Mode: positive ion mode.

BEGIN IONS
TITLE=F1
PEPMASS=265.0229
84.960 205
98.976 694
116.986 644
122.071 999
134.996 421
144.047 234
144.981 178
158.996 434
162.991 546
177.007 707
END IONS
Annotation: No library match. No formula scored well. Losses from the precursor: C6H12O6 to 84.960. RT = 139 s

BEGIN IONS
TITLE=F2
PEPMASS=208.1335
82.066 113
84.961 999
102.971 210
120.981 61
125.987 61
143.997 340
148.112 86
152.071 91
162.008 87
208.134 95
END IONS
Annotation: Composition C12H18NO2+; not identified further. May be an in-source fragment. Much of the strong signal is not assigned to this ion. RT = 146 s

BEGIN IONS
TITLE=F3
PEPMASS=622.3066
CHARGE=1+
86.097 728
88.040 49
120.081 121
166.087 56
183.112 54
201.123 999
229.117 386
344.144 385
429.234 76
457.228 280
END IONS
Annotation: Likely formula C29H43N5O10 ([M+H]+, ion C29H44N5O10+). RT = 123 s.
Peak assignments: 457.228 = C20H33N4O8+; 429.234 = C19H33N4O7+; 344.144 = C14H22N3O7+; 201.123 = C9H17N2O3+; 183.112 = C9H15N2O2+; 166.087 = C9H12NO2+; 120.081 = C8H10N+; 88.040 = C3H6NO2+; 86.097 = C5H12N+

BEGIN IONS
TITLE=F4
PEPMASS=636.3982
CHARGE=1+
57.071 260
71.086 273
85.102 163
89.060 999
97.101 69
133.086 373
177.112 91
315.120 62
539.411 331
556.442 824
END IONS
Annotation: Tentatively CCCCCCCCCCCCOCCOCCOCCOCCOCCOCCOCCOCCOS(=O)(=O)O or a related isomer (C28H58O12S, [M+NH4]+). RT = 304 s.
Peak assignments: 177.112 = C8H17O4+; 133.086 = C6H13O3+; 97.101 = C7H13+; 89.060 = C4H9O2+; 85.102 = C6H13+; 71.086 = C5H11+; 57.071 = C4H9+
Candidates for C28H58O12S [M+NH4]+, with the chance of each: CCCCCCCCCCCCOCCOCCOCCOCCOCCOCCOCCOCCOS(=O)(=O)O, p=63%; something else, p=37%

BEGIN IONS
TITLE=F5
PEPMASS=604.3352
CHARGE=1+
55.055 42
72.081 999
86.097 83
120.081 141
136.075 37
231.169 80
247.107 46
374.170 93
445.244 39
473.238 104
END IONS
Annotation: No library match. No formula scored well. Low-mass fragments fit 120.081 C8H10N+, 86.097 C5H12N+, 72.081 C4H10N+. RT = 123 s

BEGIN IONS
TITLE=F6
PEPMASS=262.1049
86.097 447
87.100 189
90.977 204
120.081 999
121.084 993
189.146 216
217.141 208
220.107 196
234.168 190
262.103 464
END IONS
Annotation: Likely formula C12H17NO4 ([M+Na]+, ion C12H17NNaO4+). Likely class: Carboxylic acids and derivatives. RT = 122 s.
Peak assignments: 262.103 = C12H17NNaO4+ (precursor); 120.081 = C8H10N+; 86.097 = C5H12N+

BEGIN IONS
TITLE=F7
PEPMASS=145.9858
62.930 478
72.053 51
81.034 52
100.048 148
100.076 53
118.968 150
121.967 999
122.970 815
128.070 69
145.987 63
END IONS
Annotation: Reads as inorganic or metal-containing ion. RT = 357 s

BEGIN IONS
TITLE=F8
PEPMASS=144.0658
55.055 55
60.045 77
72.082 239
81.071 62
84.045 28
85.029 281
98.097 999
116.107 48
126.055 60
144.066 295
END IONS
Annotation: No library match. No formula scored well. Low-mass fragments fit 126.055 C6H8NO2+. RT = 467 s

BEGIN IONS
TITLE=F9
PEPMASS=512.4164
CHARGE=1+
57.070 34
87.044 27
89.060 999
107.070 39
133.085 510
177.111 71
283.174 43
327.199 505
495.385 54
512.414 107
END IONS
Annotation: Tentatively Dodecylheptaglycol, CCCCCCCCCCCCOCCOCCOCCOCCOCCOCCOCCO or a related isomer (C26H54O8, [M+NH4]+). Likely class: Organooxygen compounds. This scan alone may not settle the call. RT = 357 s.
Peak assignments: 512.414 = C26H58NO8+ (precursor); 133.085 = C6H13O3+; 89.060 = C4H9O2+
Candidates for C26H54O8 [M+NH4]+, with the chance of each: Dodecylheptaglycol, CCCCCCCCCCCCOCCOCCOCCOCCOCCOCCOCCO, p=59%; something else, p=41%

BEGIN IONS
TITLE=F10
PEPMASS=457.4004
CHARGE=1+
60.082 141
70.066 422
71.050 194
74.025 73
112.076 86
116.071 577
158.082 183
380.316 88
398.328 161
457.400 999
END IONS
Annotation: Tentative composition C26H53N2O4+. RT = 269 s.
Peak assignments: 457.400 = C26H53N2O4+ (precursor); 398.328 = C23H44NO4+ (loss of C3H9N); 380.316 = C23H42NO3+ (loss of C3H11NO); 158.082 = C7H12NO3+; 116.071 = C5H10NO2+; 112.076 = C6H10NO+; 74.025 = C2H4NO2+; 71.050 = C4H7O+; 70.066 = C4H8N+; 60.082 = C3H10N+

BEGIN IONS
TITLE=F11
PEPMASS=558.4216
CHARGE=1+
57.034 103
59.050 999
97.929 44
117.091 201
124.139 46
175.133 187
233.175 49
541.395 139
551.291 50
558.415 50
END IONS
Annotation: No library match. No formula scored well. Losses from the precursor: NH3 to 541.395. Low-mass fragments fit 117.091 C6H13O2+. RT = 198 s

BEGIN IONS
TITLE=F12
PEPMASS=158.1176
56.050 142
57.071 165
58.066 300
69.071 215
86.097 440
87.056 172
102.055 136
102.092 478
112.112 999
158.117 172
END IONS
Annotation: Likely formula C8H15NO2 ([M+H]+, ion C8H16NO2+). RT = 424 s.
Peak assignments: 158.117 = C8H16NO2+ (precursor); 112.112 = C7H14N+ (loss of CH2O2); 102.092 = C5H12NO+ (loss of C3H4O); 102.055 = C4H8NO2+ (loss of C4H8); 86.097 = C5H12N+ (loss of C3H4O2); 69.071 = C5H9+ (loss of C3H7NO2); 58.066 = C3H8N+; 57.071 = C4H9+; 56.050 = C3H6N+
Candidates for C8H15NO2 [M+H]+, with the chance of each: 2-(ethenylamino)-4-methylpentanoic acid, C=CNC(CC(C)C)C(=O)O, p=12%; 2-methyl-4-(2-methylpropyl)-1,3-oxazolidin-5-one, CC(C)CC1NC(C)OC1=O, p=4%; something else, p=84%

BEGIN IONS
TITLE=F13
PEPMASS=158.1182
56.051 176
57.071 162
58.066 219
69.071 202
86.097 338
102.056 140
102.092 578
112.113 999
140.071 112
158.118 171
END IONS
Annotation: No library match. No formula scored well. Losses from the precursor: CH2O2 to 112.113, C4H8 to 102.056. RT = 383 s

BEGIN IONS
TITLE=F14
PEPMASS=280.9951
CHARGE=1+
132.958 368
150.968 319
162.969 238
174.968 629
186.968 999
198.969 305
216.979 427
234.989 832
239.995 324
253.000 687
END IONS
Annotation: Reads as inorganic or metal-containing ion. RT = 529 s

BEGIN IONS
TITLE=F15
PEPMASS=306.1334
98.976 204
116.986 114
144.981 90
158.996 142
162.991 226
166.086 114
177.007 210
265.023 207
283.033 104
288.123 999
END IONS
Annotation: Reads as calcium adduct ion (CaC10H24N3O5+). RT = 135 s

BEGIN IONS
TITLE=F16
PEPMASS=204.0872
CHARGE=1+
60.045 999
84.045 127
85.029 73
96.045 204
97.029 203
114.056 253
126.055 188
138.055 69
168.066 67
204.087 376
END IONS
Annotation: Composition C8H14NO5+; not identified further. RT = 235 s

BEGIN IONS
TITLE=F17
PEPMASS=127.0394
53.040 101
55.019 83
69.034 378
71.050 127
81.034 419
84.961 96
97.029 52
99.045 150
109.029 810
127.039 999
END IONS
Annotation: Tentative composition C6H7O3+. This scan alone may not settle the call. RT = 146 s.
Peak assignments: 127.039 = C6H7O3+ (precursor); 109.029 = C6H5O2+ (loss of H2O); 99.045 = C5H7O2+ (loss of CO); 97.029 = C5H5O2+ (loss of CH2O); 81.034 = C5H5O+ (loss of CH2O2); 71.050 = C4H7O+ (loss of C2O2); 69.034 = C4H5O+ (loss of C2H2O2); 53.040 = C4H5+ (loss of C2H2O3)

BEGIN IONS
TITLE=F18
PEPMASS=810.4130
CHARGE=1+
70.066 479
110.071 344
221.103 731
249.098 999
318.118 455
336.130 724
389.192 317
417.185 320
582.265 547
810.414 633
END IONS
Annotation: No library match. No formula scored well. Low-mass fragments fit 110.071 C5H8N3+. RT = 122 s

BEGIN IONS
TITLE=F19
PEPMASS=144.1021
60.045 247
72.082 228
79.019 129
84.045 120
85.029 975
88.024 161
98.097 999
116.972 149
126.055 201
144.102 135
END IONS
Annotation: Composition C7H14NO2+; not identified further. Likely class: Carboxylic acids and derivatives. This scan alone may not settle the call. RT = 339 s.
Peak assignments: 144.102 = C7H14NO2+ (precursor); 98.097 = C6H12N+ (loss of CH2O2); 85.029 = C4H5O2+ (loss of C3H9N); 84.045 = C4H6NO+ (loss of C3H8O); 79.019 = C5H3O+ (loss of C2H11NO); 72.082 = C4H10N+ (loss of C3H4O2); 60.045 = C2H6NO+ (loss of C5H8O)

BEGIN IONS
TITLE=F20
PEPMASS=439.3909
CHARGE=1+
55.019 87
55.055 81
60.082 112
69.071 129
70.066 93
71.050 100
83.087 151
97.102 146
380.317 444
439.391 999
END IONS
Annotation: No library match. No formula scored well. Losses from the precursor: C3H9N to 380.317. RT = 293 s

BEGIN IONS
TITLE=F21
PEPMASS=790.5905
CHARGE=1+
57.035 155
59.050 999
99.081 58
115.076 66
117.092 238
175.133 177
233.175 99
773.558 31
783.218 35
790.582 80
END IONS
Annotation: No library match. No formula scored well. Low-mass fragments fit 117.092 C6H13O2+, 115.076 C6H11O2+. RT = 267 s

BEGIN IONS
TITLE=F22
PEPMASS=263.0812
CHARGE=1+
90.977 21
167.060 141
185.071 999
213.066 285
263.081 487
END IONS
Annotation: Composition C16H11N2O2+; not identified further. RT = 224 s

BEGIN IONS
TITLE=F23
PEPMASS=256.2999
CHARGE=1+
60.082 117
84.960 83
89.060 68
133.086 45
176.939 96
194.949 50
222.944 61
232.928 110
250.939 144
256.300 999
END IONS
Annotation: Composition C17H38N+; not identified further. RT = 257 s

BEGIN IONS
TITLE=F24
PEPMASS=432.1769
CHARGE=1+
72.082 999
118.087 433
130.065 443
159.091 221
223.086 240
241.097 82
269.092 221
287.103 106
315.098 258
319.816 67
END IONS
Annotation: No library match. No formula scored well. Low-mass fragments fit 159.091 C10H11N2+, 130.065 C9H8N+, 118.087 C5H12NO2+. RT = 126 s

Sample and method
Organism: Solanum tuberosum
Instrument: Orbitrap
Extract: methanol with 1% acetic acid
Material: tuber skin (periderm)
